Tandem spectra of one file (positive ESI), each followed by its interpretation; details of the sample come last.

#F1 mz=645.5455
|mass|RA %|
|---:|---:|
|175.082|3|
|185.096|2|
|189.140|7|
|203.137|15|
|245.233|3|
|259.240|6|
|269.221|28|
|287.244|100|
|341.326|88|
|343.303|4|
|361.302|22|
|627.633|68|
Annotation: Best ion formula, uncertain: C41H73O5+. A better scan would help confirm this. Much of the strong signal is not assigned to this ion. Eluted at 61.6 min.

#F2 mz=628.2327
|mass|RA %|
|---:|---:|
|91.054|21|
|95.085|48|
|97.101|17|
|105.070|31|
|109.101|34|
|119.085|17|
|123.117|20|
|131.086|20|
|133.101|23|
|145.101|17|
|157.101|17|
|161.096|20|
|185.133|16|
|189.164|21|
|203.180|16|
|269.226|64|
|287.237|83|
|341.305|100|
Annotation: Low-mass fragments fit 133.101 C10H13+, 109.101 C8H13+, 105.070 C8H9+, 95.085 C7H11+, 91.054 C7H7+. Often a marker: 91.054 (benzyl or tropylium); isomers are possible. Formula: undetermined. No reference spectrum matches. Eluted at 61.6 min.

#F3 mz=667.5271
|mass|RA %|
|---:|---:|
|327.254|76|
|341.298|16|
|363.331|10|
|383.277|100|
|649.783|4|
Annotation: Best ion formula, uncertain: C41H72NaO5+. Eluted at 61.6 min.

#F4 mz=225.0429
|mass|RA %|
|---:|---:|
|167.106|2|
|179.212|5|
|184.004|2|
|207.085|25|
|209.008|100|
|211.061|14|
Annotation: Reads as siloxane background ion. A better scan would help confirm this. Eluted at 61.8 min.

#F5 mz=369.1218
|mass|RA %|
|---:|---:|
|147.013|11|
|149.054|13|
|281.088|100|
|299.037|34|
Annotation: Reads as siloxane background ion. A better scan would help confirm this. Eluted at 61.8 min.

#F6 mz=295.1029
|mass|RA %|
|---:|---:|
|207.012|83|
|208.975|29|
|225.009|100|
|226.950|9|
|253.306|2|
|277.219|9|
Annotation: Reads as siloxane background ion. A better scan would help confirm this. Eluted at 61.8 min.

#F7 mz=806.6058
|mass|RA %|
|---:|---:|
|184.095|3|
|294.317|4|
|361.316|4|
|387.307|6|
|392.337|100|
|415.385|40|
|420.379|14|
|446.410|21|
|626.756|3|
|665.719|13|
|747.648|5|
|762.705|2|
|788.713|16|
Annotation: The ion is C47H85NO7P+. A better scan would help confirm this. Eluted at 61.9 min.

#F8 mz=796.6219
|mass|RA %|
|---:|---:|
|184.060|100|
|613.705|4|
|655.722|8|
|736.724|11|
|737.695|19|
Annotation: Ion C46H87NO7P+, likely [M+H-H2O]+ of C46H88NO8P; structure open. Eluted at 62.0 min.

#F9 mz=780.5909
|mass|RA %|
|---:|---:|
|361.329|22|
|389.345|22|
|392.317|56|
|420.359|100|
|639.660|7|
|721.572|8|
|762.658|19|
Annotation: The ion is C45H83NO7P+. Class: Glycerophospholipids. A better scan would help confirm this. Eluted at 62.0 min.

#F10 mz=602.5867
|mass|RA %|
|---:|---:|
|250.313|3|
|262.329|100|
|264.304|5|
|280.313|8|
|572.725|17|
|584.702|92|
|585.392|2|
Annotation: The ion is C40H76NO2+. A better scan would help confirm this. Much of the strong signal is not assigned to this ion. Eluted at 62.1 min.

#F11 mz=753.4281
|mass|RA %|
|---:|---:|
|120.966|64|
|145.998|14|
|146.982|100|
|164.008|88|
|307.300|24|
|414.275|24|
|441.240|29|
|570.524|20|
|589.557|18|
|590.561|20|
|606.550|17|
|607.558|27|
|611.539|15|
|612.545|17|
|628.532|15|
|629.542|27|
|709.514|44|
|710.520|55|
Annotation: Formula: undetermined. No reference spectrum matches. Eluted at 62.1 min.

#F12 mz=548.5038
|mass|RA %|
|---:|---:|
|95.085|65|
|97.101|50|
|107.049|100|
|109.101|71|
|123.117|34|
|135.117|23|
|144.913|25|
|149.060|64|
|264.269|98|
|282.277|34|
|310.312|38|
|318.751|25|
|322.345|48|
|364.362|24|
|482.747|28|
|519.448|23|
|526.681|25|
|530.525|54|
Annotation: Likely the lipid Cer 35:3;O2 (C35H65NO3, [M+H]+). Eluted at 62.2 min.

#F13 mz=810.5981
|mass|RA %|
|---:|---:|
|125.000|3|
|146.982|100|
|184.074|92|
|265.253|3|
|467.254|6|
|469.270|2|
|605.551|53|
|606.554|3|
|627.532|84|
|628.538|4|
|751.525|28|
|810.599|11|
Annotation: Precursor loses C3H9N to 751.525. The ion is C44H86NNaO8P+. A better scan would help confirm this. Eluted at 62.2 min.

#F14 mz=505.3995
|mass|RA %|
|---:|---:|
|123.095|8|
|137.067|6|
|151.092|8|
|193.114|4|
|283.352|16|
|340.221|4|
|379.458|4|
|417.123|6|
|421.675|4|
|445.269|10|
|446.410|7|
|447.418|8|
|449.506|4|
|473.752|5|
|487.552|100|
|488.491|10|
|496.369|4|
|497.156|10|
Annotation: Best ion formula, uncertain: C30H53N2O4+. A better scan would help confirm this. Much of the strong signal is not assigned to this ion. Eluted at 62.3 min.

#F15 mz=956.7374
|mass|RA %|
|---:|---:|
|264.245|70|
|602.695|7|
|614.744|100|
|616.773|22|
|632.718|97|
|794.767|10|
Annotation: The ion is C54H102NO12+. Class: Sphingolipids. A better scan would help confirm this. Eluted at 62.4 min.

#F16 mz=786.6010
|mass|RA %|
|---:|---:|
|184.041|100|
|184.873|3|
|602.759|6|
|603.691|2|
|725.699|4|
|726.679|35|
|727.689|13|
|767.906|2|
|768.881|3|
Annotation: Best ion formula, uncertain: C44H85NO8P+. Much of the strong signal is not assigned to this ion. Eluted at 62.6 min.

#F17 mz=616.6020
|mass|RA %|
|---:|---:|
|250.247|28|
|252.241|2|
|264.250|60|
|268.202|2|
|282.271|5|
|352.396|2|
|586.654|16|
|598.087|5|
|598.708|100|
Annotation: The ion is C41H78NO2+. A better scan would help confirm this. Much of the strong signal is not assigned to this ion. Eluted at 62.7 min.

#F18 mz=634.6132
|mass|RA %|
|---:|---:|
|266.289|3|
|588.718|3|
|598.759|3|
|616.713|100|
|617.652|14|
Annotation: Reads as inorganic or metal-containing ion. Eluted at 62.8 min.

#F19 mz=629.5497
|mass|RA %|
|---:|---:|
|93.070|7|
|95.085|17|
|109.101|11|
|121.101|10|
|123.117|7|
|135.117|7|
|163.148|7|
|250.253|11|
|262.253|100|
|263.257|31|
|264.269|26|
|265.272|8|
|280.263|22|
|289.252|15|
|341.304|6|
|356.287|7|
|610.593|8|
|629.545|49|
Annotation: Low-mass fragments fit 123.117 C9H15+, 121.101 C9H13+, 109.101 C8H13+, 95.085 C7H11+, 93.070 C7H9+. Formula: undetermined. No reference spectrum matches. Eluted at 62.8 min.

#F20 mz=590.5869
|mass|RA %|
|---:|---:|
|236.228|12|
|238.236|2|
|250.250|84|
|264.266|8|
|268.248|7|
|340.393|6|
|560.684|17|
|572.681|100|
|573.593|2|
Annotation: Best ion formula, uncertain: C39H76NO2+. Much of the strong signal is not assigned to this ion. Eluted at 62.9 min.

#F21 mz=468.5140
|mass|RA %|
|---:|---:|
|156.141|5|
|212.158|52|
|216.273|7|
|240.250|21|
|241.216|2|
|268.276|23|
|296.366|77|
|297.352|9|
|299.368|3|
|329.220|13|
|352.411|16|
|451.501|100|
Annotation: Best ion formula, uncertain: C31H66NO+. A better scan would help confirm this. Much of the strong signal is not assigned to this ion. Eluted at 63.0 min.

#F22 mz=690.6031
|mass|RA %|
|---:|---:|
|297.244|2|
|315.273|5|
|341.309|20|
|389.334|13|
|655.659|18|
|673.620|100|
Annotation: The ion is C43H80NO5+. A better scan would help confirm this. Much of the strong signal is not assigned to this ion. Eluted at 63.2 min.

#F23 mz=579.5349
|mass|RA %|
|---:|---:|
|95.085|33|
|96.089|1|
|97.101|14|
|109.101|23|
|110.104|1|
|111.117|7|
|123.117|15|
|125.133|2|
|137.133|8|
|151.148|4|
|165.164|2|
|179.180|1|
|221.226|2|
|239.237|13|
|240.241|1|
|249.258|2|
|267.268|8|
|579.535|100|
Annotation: Best ion formula, uncertain: C37H71O4+. Eluted at 63.3 min.

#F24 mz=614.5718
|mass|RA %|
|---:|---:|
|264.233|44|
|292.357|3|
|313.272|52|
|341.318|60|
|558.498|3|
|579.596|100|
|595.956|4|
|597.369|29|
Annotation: Best ion formula, uncertain: C37H76NO5+. Much of the strong signal is not assigned to this ion. Eluted at 63.3 min.

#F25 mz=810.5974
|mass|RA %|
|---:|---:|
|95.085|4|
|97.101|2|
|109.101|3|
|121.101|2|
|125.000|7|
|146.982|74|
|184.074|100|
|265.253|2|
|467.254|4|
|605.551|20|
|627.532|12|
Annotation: Best ion formula, uncertain: C44H86NNaO8P+. A better scan would help confirm this. Eluted at 63.3 min.

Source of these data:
Organism: Homo sapiens
Mass spectrometer: LTQ Orbitrap Velos
This injection: method: lipidomics LC-MS/MS, positive mode, HSS T3, LTQ Orbitrap Velos; treatment: icMERS-CoV infection; material: primary lung fibroblasts; time: 0 h
Study: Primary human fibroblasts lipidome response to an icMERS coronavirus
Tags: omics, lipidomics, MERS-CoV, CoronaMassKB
